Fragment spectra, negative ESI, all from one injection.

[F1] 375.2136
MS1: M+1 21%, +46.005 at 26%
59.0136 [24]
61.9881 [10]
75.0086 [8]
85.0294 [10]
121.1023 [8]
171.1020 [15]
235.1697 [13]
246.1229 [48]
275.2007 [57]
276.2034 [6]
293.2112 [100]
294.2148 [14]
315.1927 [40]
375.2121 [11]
Precursor loses C2H4O2 to 315.1927. Small ions: 171.1020 C9H15O3-, 121.1023 C9H13-, 85.0294 C4H5O2-, 75.0086 C2H3O3-, 59.0136 C2H3O2-. Retention 4.5 min. Collision energy 30.

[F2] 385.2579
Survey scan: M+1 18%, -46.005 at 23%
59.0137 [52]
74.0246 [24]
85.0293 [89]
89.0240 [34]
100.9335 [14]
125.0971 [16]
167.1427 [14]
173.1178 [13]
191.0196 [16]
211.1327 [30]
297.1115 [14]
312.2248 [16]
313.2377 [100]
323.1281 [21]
Formula candidates: C21H37O6-, score 0.93. If C21H37O6-: main product ions: 313.2377 C18H33O4-, 211.1327 C12H19O3-, 173.1178 C9H17O3-, 167.1427 C11H19O-, 125.0971 C8H13O-, 89.0240 C3H5O3-, 85.0293 C4H5O2-, 59.0137 C2H3O2-. Retention 4.6 min. Collision energy 30.

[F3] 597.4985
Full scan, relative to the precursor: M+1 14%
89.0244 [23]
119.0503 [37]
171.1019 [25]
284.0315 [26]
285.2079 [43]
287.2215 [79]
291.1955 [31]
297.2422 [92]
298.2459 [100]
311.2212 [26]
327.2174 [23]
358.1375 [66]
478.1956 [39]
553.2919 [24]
Ion formula probably C36H67O6-. The selected precursor is its M+2 isotope peak. (p = 0.65). Retention 4.7 min. Collision energy 30.

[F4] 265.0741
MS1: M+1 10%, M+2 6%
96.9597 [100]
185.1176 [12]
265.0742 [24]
Ion C10H17O6S-, likely [M-H]- of C10H18O6S; structure open. (p = 0.84). Retention 4.9 min. Collision energy 30.
Peak assignments: m/z 265.0742 C10H17O6S- (precursor); m/z 185.1176 C10H17O3- loss of SO3; m/z 96.9597 HO4S-

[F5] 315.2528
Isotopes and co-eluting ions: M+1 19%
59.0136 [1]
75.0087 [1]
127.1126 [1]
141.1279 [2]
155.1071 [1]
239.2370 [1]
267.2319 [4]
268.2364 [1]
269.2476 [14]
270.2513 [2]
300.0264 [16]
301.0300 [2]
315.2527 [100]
The ion is C18H35O4-. Likely class: Fatty Acyls. (p = 1.00). Retention 4.9 min. Collision energy 30.
Peak assignments: m/z 315.2527 C18H35O4- (precursor); m/z 269.2476 C17H33O2- loss of CH2O2; m/z 267.2319 C17H31O2- loss of CH4O2; m/z 239.2370 C16H31O- loss of C2H4O3; m/z 155.1071 C9H15O2-; m/z 141.1279 C9H17O-; m/z 127.1126 C8H15O-; m/z 59.0136 C2H3O2-

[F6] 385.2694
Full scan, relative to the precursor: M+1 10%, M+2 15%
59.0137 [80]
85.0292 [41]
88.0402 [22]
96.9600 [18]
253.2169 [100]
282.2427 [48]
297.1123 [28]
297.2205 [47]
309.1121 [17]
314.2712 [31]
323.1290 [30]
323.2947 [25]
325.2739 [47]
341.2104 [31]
Small ions: 88.0402 C3H6NO2-, 85.0292 C4H5O2-, 59.0137 C2H3O2-. Formula candidates: C20H37N2O5-, score 0.35. Retention 5.0 min. Collision energy 30.

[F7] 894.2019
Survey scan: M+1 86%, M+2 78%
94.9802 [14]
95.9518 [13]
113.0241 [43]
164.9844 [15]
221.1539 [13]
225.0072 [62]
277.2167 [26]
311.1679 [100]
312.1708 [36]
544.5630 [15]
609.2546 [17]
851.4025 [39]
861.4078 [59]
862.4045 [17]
Small ions: 113.0241 C5H5O3-. Often a marker: 113.0241 (hexuronic acid or hexose fragment); isomers are possible. Retention 5.1 min. Collision energy 30.

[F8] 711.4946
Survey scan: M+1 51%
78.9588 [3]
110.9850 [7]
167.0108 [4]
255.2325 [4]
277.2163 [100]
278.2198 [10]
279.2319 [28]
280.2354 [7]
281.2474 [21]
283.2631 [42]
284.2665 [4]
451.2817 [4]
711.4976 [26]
Ion C40H72O8P-, likely [M-H]- of C40H73O8P; structure open. Likely class: Glycerophospholipids. (p = 1.00). Retention 5.2 min. Collision energy 30.
Peak assignments: m/z 711.4976 C40H72O8P- (precursor); m/z 451.2817 C22H44O7P-; m/z 283.2631 C18H35O2-; m/z 281.2474 C18H33O2-; m/z 279.2319 C18H31O2-; m/z 277.2163 C18H29O2-; m/z 167.0108 C4H8O5P-; m/z 110.9850 CH4O4P-
Possible structures for C40H73O8P [M-H]- (probability): 30% CCC=CCC=CCC=CCCCCCCCC(=O)OC(COC(=O)CCCCCCCCCCCCCCCCC)COP(=O)(O)OC; 70% something else

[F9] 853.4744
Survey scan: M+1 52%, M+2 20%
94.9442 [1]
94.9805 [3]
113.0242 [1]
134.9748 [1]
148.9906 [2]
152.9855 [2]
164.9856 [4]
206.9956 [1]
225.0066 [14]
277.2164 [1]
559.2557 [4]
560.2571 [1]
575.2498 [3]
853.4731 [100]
Small ions: 113.0242 C5H5O3-. Retention 5.3 min. Collision energy 30.

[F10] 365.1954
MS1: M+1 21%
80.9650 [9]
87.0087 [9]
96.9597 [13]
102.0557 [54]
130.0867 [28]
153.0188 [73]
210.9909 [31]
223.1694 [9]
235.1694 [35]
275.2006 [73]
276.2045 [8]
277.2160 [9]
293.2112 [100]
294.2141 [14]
Ion C20H29O6-, likely [M-H]- of C20H30O6; structure open. (p = 0.77). Retention 5.3 min. Collision energy 30.
Peak assignments: m/z 293.2112 C18H29O3- loss of C2O3; m/z 277.2160 C18H29O2- loss of C2O4; m/z 275.2006 C18H27O2- loss of C2H2O4; m/z 235.1694 C15H23O2-; m/z 223.1694 C14H23O2-; m/z 153.0188 C7H5O4-; m/z 87.0087 C3H3O3-

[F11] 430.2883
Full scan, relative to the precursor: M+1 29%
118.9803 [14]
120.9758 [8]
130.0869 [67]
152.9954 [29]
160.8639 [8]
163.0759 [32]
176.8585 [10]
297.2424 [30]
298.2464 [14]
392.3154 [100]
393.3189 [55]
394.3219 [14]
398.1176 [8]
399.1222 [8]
Small ions: 130.0869 C6H12NO2-. Retention 5.3 min. Collision energy 30.

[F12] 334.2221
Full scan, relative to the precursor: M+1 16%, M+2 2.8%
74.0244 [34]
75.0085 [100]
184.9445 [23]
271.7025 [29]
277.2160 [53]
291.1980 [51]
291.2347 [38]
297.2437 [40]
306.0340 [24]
Ion formula probably C16H32NO6-. Much of the strong signal is not assigned to this ion. Retention 5.4 min. Collision energy 30.

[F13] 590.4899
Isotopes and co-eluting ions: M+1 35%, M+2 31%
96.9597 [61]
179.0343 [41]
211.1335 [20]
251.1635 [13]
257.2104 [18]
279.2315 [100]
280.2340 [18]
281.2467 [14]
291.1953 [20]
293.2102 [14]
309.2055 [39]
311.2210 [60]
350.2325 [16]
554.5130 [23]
Precursor loses HCl to 554.5130. Retention 5.5 min. Collision energy 30.

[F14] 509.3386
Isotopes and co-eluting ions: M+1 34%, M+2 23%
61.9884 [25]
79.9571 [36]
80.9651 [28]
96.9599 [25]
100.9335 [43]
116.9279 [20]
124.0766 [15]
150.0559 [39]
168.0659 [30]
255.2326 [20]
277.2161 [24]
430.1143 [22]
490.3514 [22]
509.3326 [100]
Small ions: 168.0659 C8H10NO3-, 124.0766 C7H10NO-. Retention 5.5 min. Collision energy 30.

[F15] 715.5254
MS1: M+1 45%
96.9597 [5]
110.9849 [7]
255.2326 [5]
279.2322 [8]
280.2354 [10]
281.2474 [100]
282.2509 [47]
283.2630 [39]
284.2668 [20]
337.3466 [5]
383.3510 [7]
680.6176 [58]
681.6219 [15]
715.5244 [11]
Tentatively CCCCCCCCC=CCCCCCCCCCC(=O)OC(COC(=O)CCCCCCCCCCCCCCC)COP(=O)(O)OC or a related isomer (C40H77O8P, [M-H]-). Retention 5.5 min. Collision energy 30.

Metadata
Species: Medicago sativa (alfalfa silage)
MS platform: Thermo Orbitrap Exploris 120
Study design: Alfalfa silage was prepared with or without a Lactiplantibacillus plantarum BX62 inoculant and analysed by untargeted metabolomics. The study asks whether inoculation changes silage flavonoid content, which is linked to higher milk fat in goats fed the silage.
Preparation in this study: Freeze-dried silage extracted with methanol:acetonitrile:water (2:2:1) with internal standards, sonicated. Kinetex C18 UPLC, Orbitrap Exploris 120, positive and negative ESI, data-dependent MS/MS.
Method: negative mode
Material: alfalfa silage
Treatment: no inoculation (water spray control)
Sample metadata: factor: No inoculation
Dataset: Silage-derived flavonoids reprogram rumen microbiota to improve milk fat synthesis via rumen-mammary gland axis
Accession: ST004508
